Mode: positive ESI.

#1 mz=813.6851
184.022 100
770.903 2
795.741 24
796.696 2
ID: Ion formula probably C47H94N2O6P+. This scan alone may not settle the call. Much of the strong signal is not assigned to this ion. Eluted at 1399 s.

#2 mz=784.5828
146.982 100 C2H5NaO4P+
239.238 2
441.239 6 C21H39NaO6P+
469.271 2
579.536 59 C37H71O4+
601.518 68 C37H70NaO4+
725.511 24 C39H75NaO8P+ loss of C3H9N
784.585 10 C42H84NNaO8P+ precursor
ID: Ion formula probably C42H84NNaO8P+. Likely class: Glycerophospholipids. Eluted at 1307 s.

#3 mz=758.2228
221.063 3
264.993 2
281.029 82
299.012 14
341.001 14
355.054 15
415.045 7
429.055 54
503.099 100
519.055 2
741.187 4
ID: Reads as siloxane background ion. This scan alone may not settle the call. Eluted at 1358 s.

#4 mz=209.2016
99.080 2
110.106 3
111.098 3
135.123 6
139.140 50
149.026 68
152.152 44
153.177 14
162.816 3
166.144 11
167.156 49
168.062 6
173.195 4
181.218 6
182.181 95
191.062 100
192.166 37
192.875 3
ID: The ion is C13H25N2+. This scan alone may not settle the call. Much of the strong signal is not assigned to this ion. Eluted at 1369 s.

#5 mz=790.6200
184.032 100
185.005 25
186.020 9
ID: Ion formula probably C47H84NO8+. Eluted at 1310 s.

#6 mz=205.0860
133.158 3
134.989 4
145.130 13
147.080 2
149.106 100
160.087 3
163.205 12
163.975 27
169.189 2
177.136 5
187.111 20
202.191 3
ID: Ion formula probably C12H13O3+. This scan alone may not settle the call. Much of the strong signal is not assigned to this ion. Eluted at 1417 s.

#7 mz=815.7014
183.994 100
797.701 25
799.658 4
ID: Ion formula probably C47H96N2O6P+. Eluted at 1454 s.

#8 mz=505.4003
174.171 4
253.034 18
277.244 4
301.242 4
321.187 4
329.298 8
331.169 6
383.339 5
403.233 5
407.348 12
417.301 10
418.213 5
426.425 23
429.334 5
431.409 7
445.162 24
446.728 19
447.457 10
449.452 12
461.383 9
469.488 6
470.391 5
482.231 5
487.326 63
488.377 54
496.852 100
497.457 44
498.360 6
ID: Ion formula probably C30H53N2O4+. This scan alone may not settle the call. Eluted at 1388 s.

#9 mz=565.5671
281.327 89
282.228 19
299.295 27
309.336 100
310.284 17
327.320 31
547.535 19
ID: The ion is C36H73N2O2+. This scan alone may not settle the call. Eluted at 1363 s.

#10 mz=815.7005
184.037 100 C4H11NO5P+
756.682 2
796.681 2
797.708 12
799.740 2
815.691 33
ID: Ion formula probably C47H96N2O6P+. Eluted at 1406 s.

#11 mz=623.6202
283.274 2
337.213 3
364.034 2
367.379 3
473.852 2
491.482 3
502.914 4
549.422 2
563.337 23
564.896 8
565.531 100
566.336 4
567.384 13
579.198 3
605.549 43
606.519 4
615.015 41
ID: Reads as inorganic or metal-containing ion. This scan alone may not settle the call. Eluted at 1366 s.

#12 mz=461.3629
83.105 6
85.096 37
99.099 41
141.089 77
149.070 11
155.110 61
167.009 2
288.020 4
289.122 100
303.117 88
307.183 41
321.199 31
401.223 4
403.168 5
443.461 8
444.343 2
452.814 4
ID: The ion is C29H49O4+. This scan alone may not settle the call. Much of the strong signal is not assigned to this ion. Eluted at 1367 s.

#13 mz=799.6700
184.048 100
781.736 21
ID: The ion is C46H92N2O6P+. This scan alone may not settle the call. Eluted at 1362 s.

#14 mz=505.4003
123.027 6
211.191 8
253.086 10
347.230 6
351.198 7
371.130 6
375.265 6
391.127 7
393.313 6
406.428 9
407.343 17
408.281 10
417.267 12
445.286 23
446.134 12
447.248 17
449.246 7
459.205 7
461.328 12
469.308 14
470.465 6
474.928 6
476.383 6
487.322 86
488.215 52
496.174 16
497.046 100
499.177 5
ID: Ion formula probably C30H53N2O4+. This scan alone may not settle the call. Much of the strong signal is not assigned to this ion. Eluted at 1366 s.

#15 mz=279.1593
149.024 100 C8H5O3+
279.156 6
ID: C16H23O4+; most likely C16H22O4 as [M+H]+. No structure assigned. Likely class: Benzene and substituted derivatives. Eluted at 1439 s.
Possible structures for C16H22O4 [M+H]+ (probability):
- Octyl hydrogen phthalate, CCCCCCCCOC(=O)c1ccccc1C(=O)O, p=0.28
- Dibutyl phthalate, CCCCOC(=O)c1ccccc1C(=O)OCCCC, p=0.07
- Diisobutyl phthalate, CC(C)COC(=O)c1ccccc1C(=O)OCC(C)C, p=0.06
- something else, p=0.59

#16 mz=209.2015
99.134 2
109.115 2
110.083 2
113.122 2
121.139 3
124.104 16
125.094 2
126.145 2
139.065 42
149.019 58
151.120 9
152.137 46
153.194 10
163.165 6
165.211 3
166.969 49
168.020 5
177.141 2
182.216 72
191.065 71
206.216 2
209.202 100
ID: The ion is C13H25N2+. This scan alone may not settle the call. Eluted at 1408 s.

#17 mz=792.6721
252.269 11 C17H34N+
264.269 100 C18H34N+
282.280 11 C18H36NO+
612.609 3
614.625 5 C42H80NO+
630.620 4
ID: Likely the lipid HexCer 42:2;O2 (C48H91NO8, [M+H-H2O]+). Eluted at 1399 s.

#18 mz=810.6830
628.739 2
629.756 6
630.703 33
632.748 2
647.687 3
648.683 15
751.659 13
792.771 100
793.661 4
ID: The ion is C48H92NO8+. This scan alone may not settle the call. Much of the strong signal is not assigned to this ion. Eluted at 1399 s.

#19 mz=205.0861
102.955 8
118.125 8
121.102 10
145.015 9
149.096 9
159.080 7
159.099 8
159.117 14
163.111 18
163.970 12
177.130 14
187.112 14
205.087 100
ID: Ion formula probably C12H13O3+. This scan alone may not settle the call. Eluted at 1370 s.

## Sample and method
Sample origin: Homo sapiens
MS platform: LTQ Velos ETD
Study design: Cerebrospinal fluid from patients with undiagnosed diseases, their relatives and a reference population of people with no known metabolic disease was analysed by lipidomics and metabolomics. Each patient is compared against the reference population to find outlying metabolites and lipids.
Material: cerebrospinal fluid
Clinical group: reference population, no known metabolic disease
Method: LC-MS/MS lipidomics, positive mode
Dataset: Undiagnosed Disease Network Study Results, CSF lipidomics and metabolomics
